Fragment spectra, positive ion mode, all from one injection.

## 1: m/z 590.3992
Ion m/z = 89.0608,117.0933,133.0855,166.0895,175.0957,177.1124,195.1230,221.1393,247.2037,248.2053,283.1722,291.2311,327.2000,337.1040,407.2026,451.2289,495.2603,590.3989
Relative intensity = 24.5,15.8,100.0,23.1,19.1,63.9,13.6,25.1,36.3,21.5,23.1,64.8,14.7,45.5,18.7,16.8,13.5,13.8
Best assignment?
Candidate ion formulas, none certain: C29H56N3O9+, score 0.13. Elutes at 7.0 min.

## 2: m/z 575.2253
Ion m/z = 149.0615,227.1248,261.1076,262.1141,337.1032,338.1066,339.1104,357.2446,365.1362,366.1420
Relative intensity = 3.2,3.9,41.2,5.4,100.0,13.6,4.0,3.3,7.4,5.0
ann = -,-,C13H18NaO4+,-,C18H18NaO5+,-,-,-,-,-
Annotation?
Tentative composition C31H36NaO9+. (p = 0.60). Elutes at 6.5 min.

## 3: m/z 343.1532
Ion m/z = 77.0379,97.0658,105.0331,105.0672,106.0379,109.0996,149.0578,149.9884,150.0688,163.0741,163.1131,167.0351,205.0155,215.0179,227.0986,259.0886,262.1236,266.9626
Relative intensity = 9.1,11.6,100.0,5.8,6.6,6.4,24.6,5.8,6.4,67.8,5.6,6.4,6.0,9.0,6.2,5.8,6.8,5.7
ann = C6H5+,-,C7H5O+,-,-,-,-,-,-,C10H11O2+ loss of C10H12O3,-,-,-,-,-,-,-,-
What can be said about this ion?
Likely Di(propylene glycol) dibenzoate, CC(COCC(C)OC(=O)c1ccccc1)OC(=O)c1ccccc1 or a close isomer (C20H22O5, [M+H]+). (p = 0.75). Elutes at 6.5 min.
Candidates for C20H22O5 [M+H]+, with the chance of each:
- Di(propylene glycol) dibenzoate, CC(COCC(C)OC(=O)c1ccccc1)OC(=O)c1ccccc1 43%
- 3-(2-benzoyloxypropoxy)propyl benzoate, CC(COCCCOC(=O)c1ccccc1)OC(=O)c1ccccc1 11%
- 2-(2-benzoyloxypropoxy)propyl benzoate, CC(COC(=O)c1ccccc1)OCC(C)OC(=O)c1ccccc1 10%
- 3-(3-benzoyloxypropoxy)propyl benzoate, O=C(OCCCOCCCOC(=O)c1ccccc1)c1ccccc1 7%
- something else 29%

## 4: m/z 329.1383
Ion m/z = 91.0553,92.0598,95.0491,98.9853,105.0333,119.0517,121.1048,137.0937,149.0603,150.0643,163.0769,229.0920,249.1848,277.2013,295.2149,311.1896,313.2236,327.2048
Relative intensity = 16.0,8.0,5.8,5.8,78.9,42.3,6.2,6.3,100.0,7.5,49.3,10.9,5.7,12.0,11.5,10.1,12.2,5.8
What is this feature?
Ion C19H21O5+, likely [M+H]+ of C19H20O5; structure open. Elutes at 6.7 min.

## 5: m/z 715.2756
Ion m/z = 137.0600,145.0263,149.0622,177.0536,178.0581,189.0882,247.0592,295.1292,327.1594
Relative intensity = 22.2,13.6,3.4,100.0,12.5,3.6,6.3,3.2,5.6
ann = C8H9O2+,-,-,C10H9O3+,-,-,C13H11O5+,-,C20H23O4+
Which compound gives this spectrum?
Tentative composition C40H43O12+. Likely class: Dibenzylbutane lignans. (p = 0.88). Elutes at 6.1 min.

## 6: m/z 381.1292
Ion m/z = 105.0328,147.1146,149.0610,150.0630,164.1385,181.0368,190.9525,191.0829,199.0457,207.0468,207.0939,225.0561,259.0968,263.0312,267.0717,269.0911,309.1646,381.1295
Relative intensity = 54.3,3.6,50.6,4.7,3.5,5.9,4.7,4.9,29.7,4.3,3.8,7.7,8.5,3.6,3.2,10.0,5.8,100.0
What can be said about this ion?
Tentative composition C20H22NaO6+. This scan alone may not settle the call. Elutes at 6.4 min.

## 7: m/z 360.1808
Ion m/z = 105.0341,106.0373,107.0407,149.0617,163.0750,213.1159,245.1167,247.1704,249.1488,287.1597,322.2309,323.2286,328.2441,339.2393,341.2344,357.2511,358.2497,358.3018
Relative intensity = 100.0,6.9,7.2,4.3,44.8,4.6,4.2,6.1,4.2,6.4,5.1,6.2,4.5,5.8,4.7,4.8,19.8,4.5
ann = C7H5O+,-,-,-,C10H11O2+ loss of C10H15NO3,-,C15H17O3+ loss of C5H9NO2,-,C15H21O3+ loss of C5H5NO2,-,-,-,-,-,-,-,-,-
What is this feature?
Composition C20H26NO5+; not identified further. This scan alone may not settle the call. (p = 0.97). Elutes at 6.5 min.

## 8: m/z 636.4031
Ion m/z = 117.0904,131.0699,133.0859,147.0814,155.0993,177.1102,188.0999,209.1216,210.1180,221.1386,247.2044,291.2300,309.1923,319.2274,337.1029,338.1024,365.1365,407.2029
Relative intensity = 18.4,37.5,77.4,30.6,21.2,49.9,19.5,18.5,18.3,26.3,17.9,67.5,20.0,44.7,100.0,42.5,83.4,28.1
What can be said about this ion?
Fragments with one fitting formula: 133.0859 C6H13O3+, 131.0699 C6H11O3+. Often a marker: 133.0859 (polyethylene glycol unit); isomers are possible. Elutes at 6.8 min.

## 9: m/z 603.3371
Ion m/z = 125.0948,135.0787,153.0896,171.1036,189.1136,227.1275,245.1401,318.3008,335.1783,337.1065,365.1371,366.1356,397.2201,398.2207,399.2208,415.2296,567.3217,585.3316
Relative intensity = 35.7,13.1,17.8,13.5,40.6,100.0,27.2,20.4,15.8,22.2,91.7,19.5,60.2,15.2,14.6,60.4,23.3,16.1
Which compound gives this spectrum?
Tentative composition C30H51O12+. This scan alone may not settle the call. Elutes at 6.2 min.

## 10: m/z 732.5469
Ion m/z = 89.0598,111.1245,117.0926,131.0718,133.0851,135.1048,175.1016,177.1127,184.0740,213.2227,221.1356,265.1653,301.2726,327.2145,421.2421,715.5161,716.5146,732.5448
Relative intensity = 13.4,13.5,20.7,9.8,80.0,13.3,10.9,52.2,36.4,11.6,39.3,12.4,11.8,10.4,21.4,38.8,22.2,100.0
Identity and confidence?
Fragments with one fitting formula: 89.0598 C4H9O2+. Often a marker: 89.0598 (polyethylene glycol unit); isomers are possible. Elutes at 7.0 min.

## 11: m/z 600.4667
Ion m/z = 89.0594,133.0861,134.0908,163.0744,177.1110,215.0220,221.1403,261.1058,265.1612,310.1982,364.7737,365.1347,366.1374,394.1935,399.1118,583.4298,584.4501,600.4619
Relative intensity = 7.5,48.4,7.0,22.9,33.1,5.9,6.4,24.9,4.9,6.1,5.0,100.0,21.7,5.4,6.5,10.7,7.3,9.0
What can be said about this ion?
Composition C30H66NO10+; not identified further. Some main peaks are unassigned, so the spectrum may be mixed. Elutes at 7.1 min.

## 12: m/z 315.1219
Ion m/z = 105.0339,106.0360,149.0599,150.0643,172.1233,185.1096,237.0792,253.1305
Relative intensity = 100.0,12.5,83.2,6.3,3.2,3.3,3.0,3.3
ann = C7H5O+,-,C9H9O2+ loss of C9H10O3,-,-,-,-,-
What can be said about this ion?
[M+H]+ of C18H18O5; best candidate, uncertain: Diethylene glycol dibenzoate, O=C(OCCOCCOC(=O)c1ccccc1)c1ccccc1. Likely class: Benzene and substituted derivatives. This scan alone may not settle the call. (p = 0.68). Elutes at 7.0 min.
Candidates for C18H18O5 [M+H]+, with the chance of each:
- Diethylene glycol dibenzoate, O=C(OCCOCCOC(=O)c1ccccc1)c1ccccc1 68%
- something else 32%

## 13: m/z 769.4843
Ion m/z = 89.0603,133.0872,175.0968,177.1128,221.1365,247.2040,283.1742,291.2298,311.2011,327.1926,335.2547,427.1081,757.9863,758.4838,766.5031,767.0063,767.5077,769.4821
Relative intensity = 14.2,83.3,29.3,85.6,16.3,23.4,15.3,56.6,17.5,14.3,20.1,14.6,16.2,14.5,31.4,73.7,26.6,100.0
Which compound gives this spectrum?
Fragments with one fitting formula: 89.0603 C4H9O2+. Often a marker: 89.0603 (polyethylene glycol unit); isomers are possible. Elutes at 6.9 min.

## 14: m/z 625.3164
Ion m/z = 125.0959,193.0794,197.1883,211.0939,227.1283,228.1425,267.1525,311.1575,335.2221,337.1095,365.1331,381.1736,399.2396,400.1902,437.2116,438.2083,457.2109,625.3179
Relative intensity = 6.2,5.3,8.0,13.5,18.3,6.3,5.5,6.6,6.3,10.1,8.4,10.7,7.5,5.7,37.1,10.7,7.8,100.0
ann = C8H13O+,-,-,C9H16NaO4+,C12H19O4+,-,-,-,C20H31O4+,C11H22NaO10+,-,-,-,-,C21H34NaO8+ loss of C9H16O4,-,-,C30H50NaO12+ precursor
Identity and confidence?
Tentative composition C30H50NaO12+. Elutes at 6.2 min.

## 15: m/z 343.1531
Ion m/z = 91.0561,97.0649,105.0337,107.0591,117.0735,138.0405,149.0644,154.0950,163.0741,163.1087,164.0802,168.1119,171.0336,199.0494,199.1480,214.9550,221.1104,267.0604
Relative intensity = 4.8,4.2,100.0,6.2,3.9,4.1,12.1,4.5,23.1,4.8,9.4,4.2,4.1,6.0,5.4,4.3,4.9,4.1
ann = -,C6H9O+,C7H5O+,-,-,-,-,-,C10H11O2+ loss of C10H12O3,-,-,-,-,-,C15H19+ loss of C5H4O5,-,-,-
Which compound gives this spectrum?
[M+H]+ of C20H22O5; a weak lead is Di(propylene glycol) dibenzoate, CC(COCC(C)OC(=O)c1ccccc1)OC(=O)c1ccccc1 or something close to it. (p = 0.58). Elutes at 6.5 min.
Candidates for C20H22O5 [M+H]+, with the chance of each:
- Di(propylene glycol) dibenzoate, CC(COCC(C)OC(=O)c1ccccc1)OC(=O)c1ccccc1 21%
- 2-(2-benzoyloxypropoxy)propyl benzoate, CC(COC(=O)c1ccccc1)OCC(C)OC(=O)c1ccccc1 6%
- something else 73%

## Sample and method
Sample origin: Homo sapiens
MS platform: maXis
Study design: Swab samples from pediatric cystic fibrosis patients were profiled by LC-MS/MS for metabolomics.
Method: maXis LC-MS/MS
Clinical group: pediatric cystic fibrosis
Study: Pediatric CF samples
